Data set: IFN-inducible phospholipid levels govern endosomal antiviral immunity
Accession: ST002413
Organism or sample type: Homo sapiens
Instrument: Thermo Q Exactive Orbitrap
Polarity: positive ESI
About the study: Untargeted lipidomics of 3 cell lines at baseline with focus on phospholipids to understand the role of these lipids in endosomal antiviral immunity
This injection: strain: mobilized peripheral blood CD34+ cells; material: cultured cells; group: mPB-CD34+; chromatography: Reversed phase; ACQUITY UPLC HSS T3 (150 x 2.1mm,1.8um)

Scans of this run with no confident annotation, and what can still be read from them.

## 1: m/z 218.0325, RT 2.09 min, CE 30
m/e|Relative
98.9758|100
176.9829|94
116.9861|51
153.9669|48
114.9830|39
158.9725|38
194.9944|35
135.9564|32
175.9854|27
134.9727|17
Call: Likely inorganic or metal-containing ion. Confidence 0.80. The spectrum may be mixed.

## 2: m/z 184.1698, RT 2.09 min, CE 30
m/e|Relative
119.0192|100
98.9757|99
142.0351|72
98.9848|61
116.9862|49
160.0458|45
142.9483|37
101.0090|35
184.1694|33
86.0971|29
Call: Ion formula probably C11H22NO+. The call may need more than this one scan. Much of the strong signal is not assigned to this ion. The spectrum may be mixed.

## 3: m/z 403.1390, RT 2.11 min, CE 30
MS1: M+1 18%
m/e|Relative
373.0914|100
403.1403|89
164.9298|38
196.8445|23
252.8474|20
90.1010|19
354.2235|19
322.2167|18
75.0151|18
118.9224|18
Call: Ion formula probably C21H23O8+. A better scan would help confirm this. Much of the strong signal is not assigned to this ion.

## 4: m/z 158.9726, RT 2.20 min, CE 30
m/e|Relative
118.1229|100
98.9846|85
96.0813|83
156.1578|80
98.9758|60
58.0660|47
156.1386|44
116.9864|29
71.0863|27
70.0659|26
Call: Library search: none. No formula scored well. The spectrum may be mixed.

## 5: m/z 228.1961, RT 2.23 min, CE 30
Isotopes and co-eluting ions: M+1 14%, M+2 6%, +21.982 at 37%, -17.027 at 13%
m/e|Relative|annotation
142.0349|100|
95.0861|94|C7H11+
109.1018|75|C8H13+
83.0864|57|C6H11+
119.0189|51|
97.1018|47|C7H13+
81.0706|42|C6H9+
102.1281|41|
175.1479|37|C13H19+
133.1014|34|C10H13+
Call: Composition C13H26NO2+; not identified further. Confidence 1.00.

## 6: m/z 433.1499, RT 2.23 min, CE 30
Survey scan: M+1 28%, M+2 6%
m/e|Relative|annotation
403.1029|100|C20H19O9+
433.1486|56|C22H25O9+ precursor
104.9925|34|
418.1277|27|C21H22O9+•
404.1033|27|
363.9412|16|
125.9951|16|
62.9195|13|
59.0613|13|
Call: Ion formula probably C22H25O9+. A better scan would help confirm this. Confidence 0.81.
Ranked candidates for C22H24O9 [M+H]+: COc1c(O)ccc2c(C3OC(CO)C(O)C(O)C3O)c3cc(C)cc(O)c3c(O)c12 (0.15); none of these (0.85)

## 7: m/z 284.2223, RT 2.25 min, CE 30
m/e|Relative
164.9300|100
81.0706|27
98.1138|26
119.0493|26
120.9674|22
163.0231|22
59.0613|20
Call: Ion formula probably C16H30NO3+. A better scan would help confirm this. Much of the strong signal is not assigned to this ion. The spectrum may be mixed.

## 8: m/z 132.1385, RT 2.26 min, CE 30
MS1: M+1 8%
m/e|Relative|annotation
132.1384|100|C7H18NO+ precursor
90.0919|51|C4H12NO+
86.0971|50|C5H12N+
72.0816|33|C4H10N+
100.1126|6|C6H14N+
58.0661|6|C3H8N+
88.1127|5|C5H14N+
115.1361|5|
114.1280|4|C7H16N+
130.1591|4|
Call: Ion C7H18NO+, likely [M+H]+ of C7H17NO; structure open. Confidence 0.78.
Ranked candidates for C7H17NO [M+H]+: N-methyl-N-propylpropan-1-amine oxide, CCC[N+](C)([O-])CCC (in silico) (0.13); none of these (0.87)

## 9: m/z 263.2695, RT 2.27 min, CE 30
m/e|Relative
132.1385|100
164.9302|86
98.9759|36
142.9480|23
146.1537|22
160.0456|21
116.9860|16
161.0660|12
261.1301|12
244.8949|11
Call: Ion formula probably C14H35N2O2+. Much of the strong signal is not assigned to this ion. The spectrum may be mixed.

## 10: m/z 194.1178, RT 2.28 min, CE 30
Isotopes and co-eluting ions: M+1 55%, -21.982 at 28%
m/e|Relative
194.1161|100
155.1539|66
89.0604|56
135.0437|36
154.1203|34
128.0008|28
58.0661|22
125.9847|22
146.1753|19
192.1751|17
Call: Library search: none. No formula scored well. Small ions: 89.0604 C4H9O2+. Commonly read as 89.0604 (polyethylene glycol unit), though other structures fit.

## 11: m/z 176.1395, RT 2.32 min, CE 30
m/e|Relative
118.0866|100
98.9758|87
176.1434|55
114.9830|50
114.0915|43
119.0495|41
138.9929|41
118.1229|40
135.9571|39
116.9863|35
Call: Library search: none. No formula scored well. Small ions: 118.1229 C6H16NO+, 118.0866 C5H12NO2+, 114.0915 C6H12NO+. The spectrum may be mixed.

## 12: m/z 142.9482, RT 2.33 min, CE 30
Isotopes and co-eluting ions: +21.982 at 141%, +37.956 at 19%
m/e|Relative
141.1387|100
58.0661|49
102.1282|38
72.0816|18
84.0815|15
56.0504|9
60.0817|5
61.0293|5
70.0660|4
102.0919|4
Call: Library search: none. No formula scored well.

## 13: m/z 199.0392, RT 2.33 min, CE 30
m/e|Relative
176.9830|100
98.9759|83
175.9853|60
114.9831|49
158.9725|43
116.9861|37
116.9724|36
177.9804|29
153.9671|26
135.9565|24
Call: Likely inorganic or metal-containing ion. Confidence 0.80. The spectrum may be mixed.

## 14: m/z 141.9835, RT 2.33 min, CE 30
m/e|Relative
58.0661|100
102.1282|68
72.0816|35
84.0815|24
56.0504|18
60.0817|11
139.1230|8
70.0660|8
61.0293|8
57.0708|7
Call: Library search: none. No formula scored well. The spectrum may be mixed.

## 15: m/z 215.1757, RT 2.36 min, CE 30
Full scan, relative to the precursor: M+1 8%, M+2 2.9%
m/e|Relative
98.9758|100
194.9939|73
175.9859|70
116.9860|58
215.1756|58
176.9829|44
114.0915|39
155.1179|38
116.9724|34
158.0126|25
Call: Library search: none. No formula scored well. Small ions: 114.0915 C6H12NO+.

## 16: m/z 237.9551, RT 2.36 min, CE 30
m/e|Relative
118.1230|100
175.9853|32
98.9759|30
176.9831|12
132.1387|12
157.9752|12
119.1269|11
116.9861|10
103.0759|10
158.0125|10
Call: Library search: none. No formula scored well. The spectrum may be mixed.

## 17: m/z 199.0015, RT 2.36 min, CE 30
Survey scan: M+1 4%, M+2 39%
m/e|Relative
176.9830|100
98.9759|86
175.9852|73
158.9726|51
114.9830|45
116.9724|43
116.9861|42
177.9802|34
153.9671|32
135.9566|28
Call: Likely inorganic or metal-containing ion. Confidence 0.80.

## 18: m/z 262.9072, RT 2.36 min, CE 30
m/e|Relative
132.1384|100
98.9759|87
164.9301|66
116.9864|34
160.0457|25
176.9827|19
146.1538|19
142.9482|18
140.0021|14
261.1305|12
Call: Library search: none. No formula scored well. Neutral losses: H3PO4 to 164.9301. The spectrum may be mixed.

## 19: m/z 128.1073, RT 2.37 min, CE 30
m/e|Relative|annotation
58.0660|100|C3H8N+
88.1127|43|
70.0659|29|C4H8N+
56.0504|21|C3H6N+
128.1072|7|C7H14NO+ precursor
99.0810|7|C6H11O+
72.0816|6|C4H10N+
110.0967|5|C7H12N+
125.1075|4|
59.0694|4|
Call: Ion C7H14NO+, likely [M+H]+ of C7H13NO; structure open. Confidence 0.86. The spectrum may be mixed.

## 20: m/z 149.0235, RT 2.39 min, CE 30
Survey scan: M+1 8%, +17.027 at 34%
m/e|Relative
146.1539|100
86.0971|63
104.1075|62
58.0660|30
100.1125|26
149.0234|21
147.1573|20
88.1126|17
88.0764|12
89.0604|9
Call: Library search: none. No formula scored well.

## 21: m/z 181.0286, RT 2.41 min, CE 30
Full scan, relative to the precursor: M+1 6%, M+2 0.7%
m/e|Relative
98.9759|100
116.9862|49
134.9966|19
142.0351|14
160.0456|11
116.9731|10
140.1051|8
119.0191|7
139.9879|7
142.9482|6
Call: Reads as calcium adduct ion (CaC6H9N2O2+). Confidence 0.68.

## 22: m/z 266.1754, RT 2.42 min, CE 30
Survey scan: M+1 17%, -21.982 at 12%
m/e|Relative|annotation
147.0806|100|C10H11O+
104.9927|58|
132.1388|49|C7H18NO+
102.0919|18|C5H12NO+
191.1065|10|C12H15O2+
186.9945|8|
194.8652|7|
179.1436|7|C12H19O+
Call: Ion formula probably C15H24NO3+. Confidence 0.58.

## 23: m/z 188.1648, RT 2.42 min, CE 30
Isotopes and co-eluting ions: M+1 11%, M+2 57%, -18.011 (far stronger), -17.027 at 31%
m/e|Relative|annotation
170.1543|100|C10H20NO+
149.0233|29|
171.1580|14|
104.9927|13|
121.0163|12|
170.0292|10|
126.9131|10|
92.0781|9|
104.9664|8|
Call: Ion formula probably C10H22NO2+. A better scan would help confirm this. Confidence 0.79.

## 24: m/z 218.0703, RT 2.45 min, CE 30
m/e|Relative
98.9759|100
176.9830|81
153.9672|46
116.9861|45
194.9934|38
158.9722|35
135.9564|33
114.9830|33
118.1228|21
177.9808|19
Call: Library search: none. No formula scored well. The spectrum may be mixed.

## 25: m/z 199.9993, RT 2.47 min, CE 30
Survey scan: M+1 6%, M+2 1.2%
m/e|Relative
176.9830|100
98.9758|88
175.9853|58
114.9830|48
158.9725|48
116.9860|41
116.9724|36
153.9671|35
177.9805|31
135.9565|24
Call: Likely inorganic or metal-containing ion. Confidence 0.80.

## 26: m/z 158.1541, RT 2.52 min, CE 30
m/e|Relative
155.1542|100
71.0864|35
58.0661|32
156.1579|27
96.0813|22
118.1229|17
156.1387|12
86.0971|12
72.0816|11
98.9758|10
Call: Ion C9H20NO+, likely [M+H]+ of C9H19NO; structure open. The spectrum may be mixed.

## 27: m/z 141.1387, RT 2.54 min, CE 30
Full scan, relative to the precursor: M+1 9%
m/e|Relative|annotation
141.1386|100|C8H17N2+ precursor
58.0660|48|C3H8N+
102.1282|30|C6H16N+
72.0816|18|C4H10N+
84.0814|13|C5H10N+
56.0504|10|C3H6N+
139.1229|7|
60.0817|4|C3H10N+
70.0660|4|C4H8N+
57.0708|4|C4H9+
Call: Ion C8H17N2+, likely [M+H]+ of C8H16N2; structure open. Confidence 0.72.

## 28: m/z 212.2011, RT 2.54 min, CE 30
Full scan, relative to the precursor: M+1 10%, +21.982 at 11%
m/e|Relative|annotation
170.1539|100|C10H20NO+
212.2013|67|C13H26NO+ precursor
88.1128|66|C5H14N+
155.1172|48|
95.0859|45|C7H11+
88.0764|42|C4H10NO+
114.0916|32|C6H12NO+
69.0598|31|
91.0552|30|C7H7+
Call: Ion C13H26NO+, likely [M+H]+ of C13H25NO; structure open. Confidence 0.83.
Ranked candidates for C13H25NO [M+H]+: N-pentyloct-7-enamide, C=CCCCCCC(=O)NCCCCC (0.27); none of these (0.73)

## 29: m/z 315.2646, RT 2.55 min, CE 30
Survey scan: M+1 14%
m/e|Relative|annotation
212.2009|100|C13H26NO+
102.0918|23|C5H12NO+
136.9406|16|
213.2040|14|
82.9546|10|
144.9848|10|
129.8883|10|
87.8840|10|
59.9886|9|
79.9623|9|
Call: Ion formula probably C17H35N2O3+. A better scan would help confirm this. Confidence 0.70.
Ranked candidates: carboxymethyl-[3-(decanoylamino)propyl]-dimethylazanium, CCCCCCCCCC(=O)NCCC[N+](C)(C)CC(=O)O as [M]+ (0.08); 2-[3-(decanoylamino)propyl-dimethylazaniumyl]acetate, CCCCCCCCCC(=O)NCCC[N+](C)(C)CC(=O)[O-] as [M+H]+ (0.03); none of these (0.89)

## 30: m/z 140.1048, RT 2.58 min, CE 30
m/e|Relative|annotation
58.0660|100|C3H8N+
72.0815|35|C4H10N+
84.0814|27|C5H10N+
56.0504|17|C3H6N+
102.1282|10|
70.0659|9|C4H8N+
57.0708|8|C4H9+
116.9723|6|
124.1123|5|
86.0970|4|C5H12N+
Call: Ion formula probably C6H15NNaO+. Confidence 0.79. The spectrum may be mixed.
Ranked candidates for C6H15NO [M+Na]+: N,N-Diethylethanolamine, CCN(CC)CCO (0.15); none of these (0.85)

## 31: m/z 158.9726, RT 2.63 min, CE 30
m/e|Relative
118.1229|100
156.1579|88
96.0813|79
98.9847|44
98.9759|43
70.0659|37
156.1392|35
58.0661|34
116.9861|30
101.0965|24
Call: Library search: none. No formula scored well. The spectrum may be mixed.

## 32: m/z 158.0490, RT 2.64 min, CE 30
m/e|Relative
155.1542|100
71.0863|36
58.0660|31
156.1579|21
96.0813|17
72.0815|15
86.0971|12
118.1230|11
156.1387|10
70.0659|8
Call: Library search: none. No formula scored well. The spectrum may be mixed.

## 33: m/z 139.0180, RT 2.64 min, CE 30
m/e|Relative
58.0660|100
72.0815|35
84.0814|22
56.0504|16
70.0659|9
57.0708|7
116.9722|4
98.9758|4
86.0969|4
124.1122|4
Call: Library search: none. No formula scored well. The spectrum may be mixed.

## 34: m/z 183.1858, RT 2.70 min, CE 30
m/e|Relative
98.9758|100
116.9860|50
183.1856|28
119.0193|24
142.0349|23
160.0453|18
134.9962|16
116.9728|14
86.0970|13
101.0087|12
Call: Ion formula probably C11H23N2+. The call may need more than this one scan. Much of the strong signal is not assigned to this ion. The spectrum may be mixed.
